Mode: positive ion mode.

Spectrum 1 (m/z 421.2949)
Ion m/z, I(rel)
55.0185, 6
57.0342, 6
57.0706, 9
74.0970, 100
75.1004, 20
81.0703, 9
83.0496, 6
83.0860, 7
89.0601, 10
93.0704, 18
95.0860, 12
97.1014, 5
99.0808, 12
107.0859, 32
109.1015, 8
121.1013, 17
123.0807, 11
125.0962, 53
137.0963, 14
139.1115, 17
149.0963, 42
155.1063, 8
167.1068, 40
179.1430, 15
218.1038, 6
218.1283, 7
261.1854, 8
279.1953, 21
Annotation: Ion formula probably C25H41O5+. This scan alone may not settle the call. Confidence 0.75. Eluted at 10.9 min.
Assigned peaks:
- m/z 279.1953 C17H27O3+
- m/z 261.1854 C17H25O2+
- m/z 179.1430 C12H19O+
- m/z 167.1068 C10H15O2+
- m/z 155.1063 C9H15O2+
- m/z 149.0963 C10H13O+
- m/z 139.1115 C9H15O+
- m/z 137.0963 C9H13O+
- m/z 125.0962 C8H13O+
- m/z 123.0807 C8H11O+
- m/z 121.1013 C9H13+
- m/z 109.1015 C8H13+
- m/z 107.0859 C8H11+
- m/z 99.0808 C6H11O+
- m/z 97.1014 C7H13+
- m/z 95.0860 C7H11+
- m/z 93.0704 C7H9+
- m/z 83.0860 C6H11+
- m/z 83.0496 C5H7O+
- m/z 81.0703 C6H9+
- m/z 57.0706 C4H9+
- m/z 57.0342 C3H5O+
- m/z 55.0185 C3H3O+

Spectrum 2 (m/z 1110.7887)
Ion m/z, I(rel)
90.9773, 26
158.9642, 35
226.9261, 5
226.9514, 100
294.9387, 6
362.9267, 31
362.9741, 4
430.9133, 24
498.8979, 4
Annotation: Probably not a sample metabolite as such: salt cluster ion, C16H12O28F6Na15+. Confidence 0.89. Eluted at 11.8 min.

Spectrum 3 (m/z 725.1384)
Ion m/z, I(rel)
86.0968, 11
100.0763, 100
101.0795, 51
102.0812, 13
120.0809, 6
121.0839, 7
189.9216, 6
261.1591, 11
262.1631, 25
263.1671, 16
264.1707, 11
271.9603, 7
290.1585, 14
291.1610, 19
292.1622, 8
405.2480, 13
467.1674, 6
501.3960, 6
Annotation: Fragments with one fitting formula: 120.0809 C8H10N+, 100.0763 C5H10NO+, 86.0968 C5H12N+. Eluted at 7.6 min.

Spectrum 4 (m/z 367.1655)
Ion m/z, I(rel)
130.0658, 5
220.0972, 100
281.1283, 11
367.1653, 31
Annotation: Likely formula C21H22N2O4 ([M+H]+, ion C21H23N2O4+). Confidence 0.78. Eluted at 4.2 min.
Assigned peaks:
- m/z 367.1653 C21H23N2O4+ precursor
- m/z 281.1283 C17H17N2O2+
- m/z 220.0972 C12H14NO3+
- m/z 130.0658 C9H8N+

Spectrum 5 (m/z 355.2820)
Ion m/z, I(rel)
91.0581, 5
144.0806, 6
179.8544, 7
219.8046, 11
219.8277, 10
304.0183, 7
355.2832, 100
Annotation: Likely siloxane background ion. This scan alone may not settle the call. Confidence 0.93. Eluted at 11.7 min.

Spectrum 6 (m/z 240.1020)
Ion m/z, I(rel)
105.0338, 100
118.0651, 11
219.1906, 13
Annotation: Likely formula C15H13NO2 ([M+H]+, ion C15H14NO2+). Confidence 0.81. Eluted at 9.4 min.
Assigned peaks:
- m/z 118.0651 C8H8N+
- m/z 105.0338 C7H5O+
Candidates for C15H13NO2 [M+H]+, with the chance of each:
- n-(2-oxo-2-phenylethyl)benzamide, O=C(CNC(=O)c1ccccc1)c1ccccc1 0.12
- other 0.88

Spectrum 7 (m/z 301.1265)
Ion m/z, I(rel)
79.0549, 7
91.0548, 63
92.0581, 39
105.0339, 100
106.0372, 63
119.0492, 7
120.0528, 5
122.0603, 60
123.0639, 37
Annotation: [M+H]+ of C17H17NO4, probably Bz-RS-ISer(3-Ph)-Ome, COC(=O)C(O)C(NC(=O)c1ccccc1)c1ccccc1. Class: Benzene and substituted derivatives. What was isolated is the M+1 isotope of that ion. Confidence 0.70. Eluted at 6.3 min.

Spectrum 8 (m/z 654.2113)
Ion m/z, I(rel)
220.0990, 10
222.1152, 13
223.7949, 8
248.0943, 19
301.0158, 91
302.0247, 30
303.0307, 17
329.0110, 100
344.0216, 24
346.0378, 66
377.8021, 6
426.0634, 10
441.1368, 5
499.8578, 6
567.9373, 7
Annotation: Ion formula probably C32H39BrN5O5+. What was isolated is the M+2 isotope of that ion. Eluted at 5.7 min.

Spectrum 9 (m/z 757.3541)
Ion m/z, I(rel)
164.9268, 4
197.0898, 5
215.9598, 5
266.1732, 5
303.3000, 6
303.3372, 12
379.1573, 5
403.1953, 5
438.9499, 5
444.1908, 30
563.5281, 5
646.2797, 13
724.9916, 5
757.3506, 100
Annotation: Likely formula C38H50N6O9 ([M+Na]+, ion C38H50N6NaO9+). This scan alone may not settle the call. Confidence 0.74. Eluted at 9.3 min.
Assigned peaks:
- m/z 757.3506 C38H50N6NaO9+ precursor
- m/z 444.1908 C24H27N3NaO4+
- m/z 379.1573 C12H23N6O8+
- m/z 266.1732 C13H25NNaO3+
- m/z 197.0898 C7H14N2NaO3+

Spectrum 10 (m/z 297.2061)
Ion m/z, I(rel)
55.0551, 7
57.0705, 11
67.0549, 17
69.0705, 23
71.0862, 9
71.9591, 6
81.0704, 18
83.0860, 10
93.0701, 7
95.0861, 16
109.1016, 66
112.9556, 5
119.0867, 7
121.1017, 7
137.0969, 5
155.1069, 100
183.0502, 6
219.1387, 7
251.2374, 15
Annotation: Ion formula probably C17H29O4+. Confidence 0.71. Eluted at 10.4 min.
Assigned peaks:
- m/z 219.1387 C14H19O2+
- m/z 155.1069 C9H15O2+
- m/z 137.0969 C9H13O+
- m/z 121.1017 C9H13+
- m/z 109.1016 C8H13+
- m/z 95.0861 C7H11+
- m/z 93.0701 C7H9+
- m/z 83.0860 C6H11+
- m/z 81.0704 C6H9+
- m/z 71.0862 C5H11+
- m/z 69.0705 C5H9+
- m/z 67.0549 C5H7+
- m/z 57.0705 C4H9+
- m/z 55.0551 C4H7+

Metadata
Acquired on: Q Exactive HF
Preparation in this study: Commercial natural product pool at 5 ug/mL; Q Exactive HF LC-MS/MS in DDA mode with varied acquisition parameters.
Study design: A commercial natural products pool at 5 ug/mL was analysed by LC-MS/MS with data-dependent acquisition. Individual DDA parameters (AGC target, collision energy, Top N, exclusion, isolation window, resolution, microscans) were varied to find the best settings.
Dose: 5 ug/mL
Material: commercial natural products pool
Method: DDA, isotope exclusion on
Title: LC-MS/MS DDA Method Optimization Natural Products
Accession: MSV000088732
